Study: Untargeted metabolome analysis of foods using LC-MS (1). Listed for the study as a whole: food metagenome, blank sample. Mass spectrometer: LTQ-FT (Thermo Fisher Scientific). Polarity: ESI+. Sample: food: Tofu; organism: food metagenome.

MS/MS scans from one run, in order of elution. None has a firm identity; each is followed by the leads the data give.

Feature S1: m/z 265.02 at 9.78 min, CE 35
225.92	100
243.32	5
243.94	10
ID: Reads as inorganic or metal-containing ion. This scan alone may not settle the call.

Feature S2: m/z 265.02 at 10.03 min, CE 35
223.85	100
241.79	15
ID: Reads as inorganic or metal-containing ion. This scan alone may not settle the call.

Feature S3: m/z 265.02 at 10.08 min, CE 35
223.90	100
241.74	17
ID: Reads as inorganic or metal-containing ion.
